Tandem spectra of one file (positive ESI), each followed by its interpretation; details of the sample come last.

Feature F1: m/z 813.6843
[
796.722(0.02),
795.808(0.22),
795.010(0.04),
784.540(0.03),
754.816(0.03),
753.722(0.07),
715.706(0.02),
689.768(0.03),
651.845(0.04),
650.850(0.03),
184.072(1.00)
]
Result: Best ion formula, uncertain: C47H94N2O6P+. This scan alone may not settle the call. tR 24.0 min.

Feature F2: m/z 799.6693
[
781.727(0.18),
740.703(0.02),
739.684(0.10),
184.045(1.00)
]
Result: Best ion formula, uncertain: C46H92N2O6P+. This scan alone may not settle the call. tR 23.1 min.

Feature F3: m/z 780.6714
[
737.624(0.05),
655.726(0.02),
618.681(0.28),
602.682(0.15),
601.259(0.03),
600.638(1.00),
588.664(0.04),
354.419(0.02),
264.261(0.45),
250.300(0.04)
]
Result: Best ion formula, uncertain: C47H90NO7+. This scan alone may not settle the call. tR 24.1 min.

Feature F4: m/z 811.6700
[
811.668(0.25) C45H93N2NaO6P+ precursor,
752.594(1.00) C42H84NNaO6P+ (C3H9N lost),
751.579(0.04),
628.601(0.63),
627.589(0.03),
606.619(0.03),
184.074(0.26),
146.982(0.11) C2H5NaO4P+
]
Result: Probably SM 40:0;O2, C45H93N2O6P, as [M+Na]+. tR 23.7 min.

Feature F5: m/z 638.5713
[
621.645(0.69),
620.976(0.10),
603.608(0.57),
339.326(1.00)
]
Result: Best ion formula, uncertain: C39H76NO5+. This scan alone may not settle the call. Much of the strong signal is not assigned to this ion. tR 23.4 min.

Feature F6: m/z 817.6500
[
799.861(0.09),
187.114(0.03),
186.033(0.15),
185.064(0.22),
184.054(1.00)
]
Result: Best ion formula, uncertain: C46H91NO8P+. What was isolated is the M+1 isotope of that ion. tR 23.2 min.

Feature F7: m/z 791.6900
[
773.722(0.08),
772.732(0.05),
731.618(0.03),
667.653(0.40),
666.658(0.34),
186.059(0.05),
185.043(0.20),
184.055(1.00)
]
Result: Best ion formula, uncertain: C45H94N2O6P+. What was isolated is the M+2 isotope of that ion. tR 23.7 min.

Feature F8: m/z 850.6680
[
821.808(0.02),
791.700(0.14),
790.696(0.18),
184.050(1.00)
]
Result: Best ion formula, uncertain: C50H93NO7P+. This scan alone may not settle the call. tR 23.2 min.

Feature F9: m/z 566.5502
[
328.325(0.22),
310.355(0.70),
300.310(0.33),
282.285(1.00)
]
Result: Best ion formula, uncertain: C36H72NO3+. Much of the strong signal is not assigned to this ion. tR 23.6 min.

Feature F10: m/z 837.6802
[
837.681(0.06) C47H95N2NaO6P+ precursor,
778.608(0.55) C44H86NNaO6P+ (C3H9N lost),
654.615(1.00),
653.600(0.05),
632.635(0.06),
146.982(0.19) C2H5NaO4P+
]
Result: Probably SM 42:1;O2, C47H95N2O6P, as [M+Na]+. tR 23.7 min.

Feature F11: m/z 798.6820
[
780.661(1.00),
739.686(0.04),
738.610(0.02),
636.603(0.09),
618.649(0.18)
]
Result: Composition C47H92NO8+; not identified further. This scan alone may not settle the call. tR 24.1 min.

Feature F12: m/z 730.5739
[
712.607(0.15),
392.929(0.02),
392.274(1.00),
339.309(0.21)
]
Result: Composition C41H81NO7P+; not identified further. This scan alone may not settle the call. tR 23.1 min.

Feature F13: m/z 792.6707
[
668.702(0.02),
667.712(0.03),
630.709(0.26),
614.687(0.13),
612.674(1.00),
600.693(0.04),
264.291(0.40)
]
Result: Composition C48H90NO7+; not identified further. This scan alone may not settle the call. tR 23.6 min.

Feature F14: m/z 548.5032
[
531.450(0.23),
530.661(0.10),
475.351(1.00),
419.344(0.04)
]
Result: Composition C35H66NO3+; not identified further. This scan alone may not settle the call. Much of the strong signal is not assigned to this ion. tR 23.5 min.

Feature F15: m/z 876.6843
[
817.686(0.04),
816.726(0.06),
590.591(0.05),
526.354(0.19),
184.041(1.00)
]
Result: Best ion formula, uncertain: C52H95NO7P+. This scan alone may not settle the call. tR 23.8 min.

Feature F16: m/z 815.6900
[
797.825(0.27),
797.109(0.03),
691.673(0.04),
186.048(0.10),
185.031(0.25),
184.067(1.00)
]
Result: Best ion formula, uncertain: C47H94N2O6P+. What was isolated is the M+2 isotope of that ion. tR 23.1 min.

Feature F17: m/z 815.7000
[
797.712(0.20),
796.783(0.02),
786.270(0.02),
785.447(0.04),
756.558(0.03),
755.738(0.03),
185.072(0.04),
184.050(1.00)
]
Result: A weak lead: SM 42:1;O2, C47H95N2O6P, [M+H]+. tR 23.9 min.

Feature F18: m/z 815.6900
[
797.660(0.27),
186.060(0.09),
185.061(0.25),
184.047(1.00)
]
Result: Best ion formula, uncertain: C47H94N2O6P+. What was isolated is the M+2 isotope of that ion. tR 23.5 min.

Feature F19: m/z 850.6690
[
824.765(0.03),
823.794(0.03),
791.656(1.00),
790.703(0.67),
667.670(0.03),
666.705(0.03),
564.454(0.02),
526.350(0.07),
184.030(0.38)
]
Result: Best ion formula, uncertain: C50H93NO7P+. This scan alone may not settle the call. tR 23.9 min.

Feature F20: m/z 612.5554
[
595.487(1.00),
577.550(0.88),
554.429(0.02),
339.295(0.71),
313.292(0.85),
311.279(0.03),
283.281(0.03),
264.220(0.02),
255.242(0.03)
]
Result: Composition C37H74NO5+; not identified further. This scan alone may not settle the call. tR 23.4 min.

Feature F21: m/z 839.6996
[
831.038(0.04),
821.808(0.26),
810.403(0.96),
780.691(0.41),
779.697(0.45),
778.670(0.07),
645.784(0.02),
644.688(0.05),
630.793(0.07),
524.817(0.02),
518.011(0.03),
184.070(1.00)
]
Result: Composition C49H96N2O6P+; not identified further. This scan alone may not settle the call. tR 23.5 min.

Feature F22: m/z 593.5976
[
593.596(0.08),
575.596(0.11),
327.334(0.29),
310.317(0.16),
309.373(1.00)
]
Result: Best ion formula, uncertain: C38H77N2O2+. Much of the strong signal is not assigned to this ion. tR 24.0 min.

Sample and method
Instrument: LTQ Velos ETD
Run type: pooled QC
Method: LC-MS/MS lipidomics positive mode
Data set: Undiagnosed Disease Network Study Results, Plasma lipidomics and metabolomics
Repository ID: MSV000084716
